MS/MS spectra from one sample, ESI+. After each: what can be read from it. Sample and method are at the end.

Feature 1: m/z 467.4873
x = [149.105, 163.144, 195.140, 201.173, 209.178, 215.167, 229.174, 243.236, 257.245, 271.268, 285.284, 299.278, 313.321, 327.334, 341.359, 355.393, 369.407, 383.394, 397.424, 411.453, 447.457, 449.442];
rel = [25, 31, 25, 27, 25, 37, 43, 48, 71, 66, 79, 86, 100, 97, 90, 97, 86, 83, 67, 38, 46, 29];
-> Tentative composition C31H63O2+. A better scan would help confirm this. Some main peaks are unassigned, so the spectrum may be mixed. It comes off at 71.3 min.

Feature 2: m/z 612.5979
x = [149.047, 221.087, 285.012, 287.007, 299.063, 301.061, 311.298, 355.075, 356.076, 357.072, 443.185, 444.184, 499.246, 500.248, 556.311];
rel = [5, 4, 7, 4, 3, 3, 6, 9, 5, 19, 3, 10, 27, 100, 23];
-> Tentative composition C38H78NO4+. A better scan would help confirm this. Some main peaks are unassigned, so the spectrum may be mixed. It comes off at 71.8 min.

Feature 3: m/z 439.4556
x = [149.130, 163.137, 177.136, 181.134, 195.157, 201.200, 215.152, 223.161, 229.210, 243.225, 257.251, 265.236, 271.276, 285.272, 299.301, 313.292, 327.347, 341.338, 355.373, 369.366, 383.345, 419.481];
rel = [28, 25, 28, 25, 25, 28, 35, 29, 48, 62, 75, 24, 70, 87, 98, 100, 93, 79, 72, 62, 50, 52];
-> Ion formula C29H59O2+; adduct and structure open. A better scan would help confirm this. Some main peaks are unassigned, so the spectrum may be mixed. It comes off at 69.9 min.

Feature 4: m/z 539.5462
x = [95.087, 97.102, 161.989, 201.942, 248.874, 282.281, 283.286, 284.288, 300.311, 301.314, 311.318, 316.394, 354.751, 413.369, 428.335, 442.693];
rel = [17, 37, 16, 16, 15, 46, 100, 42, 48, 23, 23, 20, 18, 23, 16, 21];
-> Tentative composition C35H71O3+. A better scan would help confirm this. It comes off at 71.2 min.

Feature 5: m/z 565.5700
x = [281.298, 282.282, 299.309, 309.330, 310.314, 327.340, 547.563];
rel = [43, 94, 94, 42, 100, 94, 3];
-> [M+H]+ of C36H72N2O2; a weak lead is N-[2-(hexadecanoylamino)ethyl]octadecanamide, CCCCCCCCCCCCCCCCCC(=O)NCCNC(=O)CCCCCCCCCCCCCCC or something close to it. A better scan would help confirm this. It comes off at 70.8 min.
Peak assignments: 327.340 = C20H43N2O+; 310.314 = C20H40NO+; 309.330 = C20H41N2+; 299.309 = C18H39N2O+; 282.282 = C18H36NO+; 281.298 = C18H37N2+
Possible structures for C36H72N2O2 [M+H]+ (probability): 0.67 N-[2-(hexadecanoylamino)ethyl]octadecanamide, CCCCCCCCCCCCCCCCCC(=O)NCCNC(=O)CCCCCCCCCCCCCCC; 0.33 none of these

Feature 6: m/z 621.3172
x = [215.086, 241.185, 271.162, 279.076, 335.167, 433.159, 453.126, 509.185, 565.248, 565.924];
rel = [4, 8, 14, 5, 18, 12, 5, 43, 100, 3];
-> C33H51O7P2+; most likely C33H50O7P2 as [M+H]+. No structure assigned. Class: Benzene and substituted derivatives. A better scan would help confirm this. It comes off at 71.8 min.
Peak assignments: 565.248 = C29H43O7P2+ loss of C4H8; 509.185 = C25H35O7P2+; 453.126 = C21H27O7P2+; 433.159 = C19H31O7P2+; 279.076 = C7H21O7P2+
Possible structures for C33H50O7P2 [M+H]+ (probability): 0.29 CC(C)(C)c1ccc(OP2OCC3(CO2)COP(=O)(Oc2ccc(C(C)(C)C)cc2C(C)(C)C)OC3)c(C(C)(C)C)c1; 0.03 CC(C)(C)c1ccc(OP2(=O)OCC3(CO2)COP(=O)(c2ccc(C(C)(C)C)cc2C(C)(C)C)OC3)c(C(C)(C)C)c1 (in silico); 0.68 none of these

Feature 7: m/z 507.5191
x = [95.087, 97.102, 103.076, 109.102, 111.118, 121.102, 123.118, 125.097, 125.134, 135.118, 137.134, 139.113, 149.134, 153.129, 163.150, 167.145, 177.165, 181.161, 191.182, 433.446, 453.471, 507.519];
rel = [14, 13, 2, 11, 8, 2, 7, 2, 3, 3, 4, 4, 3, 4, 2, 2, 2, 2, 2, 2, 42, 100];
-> Tentative composition C34H67O2+. It comes off at 71.8 min.
Peak assignments: 507.519 = C34H67O2+ precursor; 453.471 = C30H61O2+ loss of C4H6; 433.446 = C30H57O+ loss of C4H10O; 191.182 = C14H23+; 181.161 = C12H21O+; 177.165 = C13H21+; 167.145 = C11H19O+; 163.150 = C12H19+; 153.129 = C10H17O+; 149.134 = C11H17+; 139.113 = C9H15O+; 137.134 = C10H17+; 135.118 = C10H15+; 125.134 = C9H17+; 125.097 = C8H13O+; 123.118 = C9H15+; 121.102 = C9H13+; 111.118 = C8H15+; 109.102 = C8H13+; 103.076 = C5H11O2+; 97.102 = C7H13+; 95.087 = C7H11+

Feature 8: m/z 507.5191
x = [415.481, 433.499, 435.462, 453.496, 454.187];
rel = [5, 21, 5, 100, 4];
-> Tentative composition C34H67O2+. A better scan would help confirm this. Some main peaks are unassigned, so the spectrum may be mixed. It comes off at 71.8 min.

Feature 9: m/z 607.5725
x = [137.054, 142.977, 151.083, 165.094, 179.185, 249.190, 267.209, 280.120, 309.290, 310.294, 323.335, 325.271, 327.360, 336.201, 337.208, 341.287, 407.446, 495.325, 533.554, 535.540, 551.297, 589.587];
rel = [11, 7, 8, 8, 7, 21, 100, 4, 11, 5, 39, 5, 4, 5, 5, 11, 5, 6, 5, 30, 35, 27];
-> Ion formula C39H75O4+; adduct and structure open. A better scan would help confirm this. It comes off at 70.0 min.

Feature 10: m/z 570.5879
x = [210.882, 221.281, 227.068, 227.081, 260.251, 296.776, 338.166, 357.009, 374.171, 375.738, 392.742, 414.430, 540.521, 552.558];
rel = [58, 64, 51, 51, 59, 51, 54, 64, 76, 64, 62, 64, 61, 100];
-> Tentative composition C36H76NO3+. A better scan would help confirm this. It comes off at 71.7 min.

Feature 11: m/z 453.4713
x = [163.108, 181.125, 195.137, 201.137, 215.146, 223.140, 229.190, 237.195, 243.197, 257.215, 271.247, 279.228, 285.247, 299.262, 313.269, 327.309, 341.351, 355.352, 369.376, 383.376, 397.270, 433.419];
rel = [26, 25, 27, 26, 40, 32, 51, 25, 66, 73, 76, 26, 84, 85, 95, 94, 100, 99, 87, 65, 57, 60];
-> Tentative composition C30H61O2+. A better scan would help confirm this. Some main peaks are unassigned, so the spectrum may be mixed. It comes off at 70.5 min.

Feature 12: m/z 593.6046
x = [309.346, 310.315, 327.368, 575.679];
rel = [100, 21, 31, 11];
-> Likely CCCCCCCCCCCCCCCCCC(=O)NCCNC(=O)CCCCCCCCCCCCCCCCC or a close isomer (C38H76N2O2, [M+H]+). Class: Fatty Acyls. A better scan would help confirm this. It comes off at 70.5 min.
Peak assignments: 327.368 = C22H47O+; 310.315 = C20H40NO+
Possible structures for C38H76N2O2 [M+H]+ (probability): 0.71 CCCCCCCCCCCCCCCCCC(=O)NCCNC(=O)CCCCCCCCCCCCCCCCC; 0.29 none of these

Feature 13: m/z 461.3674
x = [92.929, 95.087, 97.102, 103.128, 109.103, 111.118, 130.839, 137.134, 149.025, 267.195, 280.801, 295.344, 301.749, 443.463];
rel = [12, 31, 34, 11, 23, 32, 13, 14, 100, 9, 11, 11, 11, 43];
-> Tentative composition C29H49O4+. A better scan would help confirm this. It comes off at 70.3 min.
Peak assignments: 149.025 = C8H5O3+; 137.134 = C10H17+; 111.118 = C8H15+; 109.103 = C8H13+; 97.102 = C7H13+; 95.087 = C7H11+
Possible structures for C29H48O4 [M+H]+ (probability): 0.15 1-O-decyl 2-O-undecyl benzene-1,2-dicarboxylate, CCCCCCCCCCCOC(=O)c1ccccc1C(=O)OCCCCCCCCCC; 0.05 1-O-decyl 2-O-(9-methyldecyl) benzene-1,2-dicarboxylate, CCCCCCCCCCOC(=O)c1ccccc1C(=O)OCCCCCCCCC(C)C; 0.03 2-O-(8-methylnonyl) 1-O-undecyl benzene-1,2-dicarboxylate, CCCCCCCCCCCOC(=O)c1ccccc1C(=O)OCCCCCCCC(C)C; 0.77 none of these

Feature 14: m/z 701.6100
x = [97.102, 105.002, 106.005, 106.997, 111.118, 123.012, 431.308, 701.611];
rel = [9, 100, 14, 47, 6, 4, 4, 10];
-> Tentative composition C43H82NaO5+. Another ion of the same compound would help confirm this. Some main peaks are unassigned, so the spectrum may be mixed. It comes off at 70.6 min.

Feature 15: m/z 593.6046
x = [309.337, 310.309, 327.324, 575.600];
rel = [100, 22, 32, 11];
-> Tentative composition C38H77N2O2+. A better scan would help confirm this. It comes off at 70.5 min.

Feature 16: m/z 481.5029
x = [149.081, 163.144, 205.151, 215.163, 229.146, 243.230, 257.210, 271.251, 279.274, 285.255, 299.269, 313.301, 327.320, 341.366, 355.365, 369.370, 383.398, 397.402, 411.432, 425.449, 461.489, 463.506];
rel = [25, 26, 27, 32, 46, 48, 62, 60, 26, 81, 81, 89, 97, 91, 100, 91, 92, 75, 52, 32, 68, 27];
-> Tentative composition C32H65O2+. A better scan would help confirm this. Some main peaks are unassigned, so the spectrum may be mixed. It comes off at 71.8 min.

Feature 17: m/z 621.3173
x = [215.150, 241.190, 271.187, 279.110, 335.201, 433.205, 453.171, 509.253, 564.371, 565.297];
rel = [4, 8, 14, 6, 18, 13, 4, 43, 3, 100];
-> Ion formula C33H51O7P2+; adduct and structure open. A better scan would help confirm this. It comes off at 70.7 min.

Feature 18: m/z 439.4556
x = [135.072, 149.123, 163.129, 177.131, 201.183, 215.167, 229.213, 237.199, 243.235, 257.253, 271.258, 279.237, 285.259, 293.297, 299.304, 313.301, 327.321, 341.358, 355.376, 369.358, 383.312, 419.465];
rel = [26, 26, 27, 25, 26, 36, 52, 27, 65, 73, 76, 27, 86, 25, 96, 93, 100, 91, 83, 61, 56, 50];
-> Ion formula C29H59O2+; adduct and structure open. A better scan would help confirm this. Some main peaks are unassigned, so the spectrum may be mixed. It comes off at 69.9 min.

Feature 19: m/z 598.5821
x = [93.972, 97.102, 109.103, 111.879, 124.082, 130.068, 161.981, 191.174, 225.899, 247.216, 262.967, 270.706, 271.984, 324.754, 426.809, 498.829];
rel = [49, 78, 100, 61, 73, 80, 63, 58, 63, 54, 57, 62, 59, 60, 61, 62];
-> Tentative composition C37H76NO4+. A better scan would help confirm this. It comes off at 71.4 min.

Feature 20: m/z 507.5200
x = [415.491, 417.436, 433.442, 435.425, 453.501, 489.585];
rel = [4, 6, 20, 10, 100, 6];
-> Tentative composition C34H67O2+. A better scan would help confirm this. It comes off at 69.8 min.

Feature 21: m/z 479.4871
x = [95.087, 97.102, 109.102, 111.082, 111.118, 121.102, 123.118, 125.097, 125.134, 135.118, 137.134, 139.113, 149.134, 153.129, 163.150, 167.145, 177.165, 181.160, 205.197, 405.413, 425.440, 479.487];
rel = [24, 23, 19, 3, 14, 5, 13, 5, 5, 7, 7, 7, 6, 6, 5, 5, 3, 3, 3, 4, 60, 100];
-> Tentative composition C32H63O2+. It comes off at 71.3 min.
Peak assignments: 479.487 = C32H63O2+ precursor; 425.440 = C28H57O2+ loss of C4H6; 405.413 = C28H53O+ loss of C4H10O; 205.197 = C15H25+; 181.160 = C12H21O+; 177.165 = C13H21+; 167.145 = C11H19O+; 163.150 = C12H19+; 153.129 = C10H17O+; 149.134 = C11H17+; 139.113 = C9H15O+; 137.134 = C10H17+; 135.118 = C10H15+; 125.134 = C9H17+; 125.097 = C8H13O+; 123.118 = C9H15+; 121.102 = C9H13+; 111.118 = C8H15+; 111.082 = C7H11O+; 109.102 = C8H13+; 97.102 = C7H13+; 95.087 = C7H11+

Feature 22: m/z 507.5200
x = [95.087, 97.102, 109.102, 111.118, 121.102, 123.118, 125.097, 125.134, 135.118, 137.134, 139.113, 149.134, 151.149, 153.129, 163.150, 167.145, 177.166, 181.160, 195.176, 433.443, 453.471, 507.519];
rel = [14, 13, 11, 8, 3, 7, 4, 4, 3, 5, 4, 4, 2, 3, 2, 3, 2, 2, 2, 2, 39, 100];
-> Tentative composition C34H67O2+. It comes off at 69.8 min.
Peak assignments: 507.519 = C34H67O2+ precursor; 453.471 = C30H61O2+ loss of C4H6; 433.443 = C30H57O+ loss of C4H10O; 195.176 = C13H23O+; 181.160 = C12H21O+; 177.166 = C13H21+; 167.145 = C11H19O+; 163.150 = C12H19+; 153.129 = C10H17O+; 151.149 = C11H19+; 149.134 = C11H17+; 139.113 = C9H15O+; 137.134 = C10H17+; 135.118 = C10H15+; 125.134 = C9H17+; 125.097 = C8H13O+; 123.118 = C9H15+; 121.102 = C9H13+; 111.118 = C8H15+; 109.102 = C8H13+; 97.102 = C7H13+; 95.087 = C7H11+

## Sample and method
Sample origin: Mus musculus
MS platform: LTQ Orbitrap Velos
Preparation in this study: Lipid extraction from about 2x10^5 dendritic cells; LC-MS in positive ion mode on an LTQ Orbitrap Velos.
Material: dendritic cells
Time: 0 h
Method: lipidomics, positive mode, LTQ Orbitrap Velos
Treatment: untreated
Project: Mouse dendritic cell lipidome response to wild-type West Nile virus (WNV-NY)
Tags: omics, proteomics, West Nile virus
Repository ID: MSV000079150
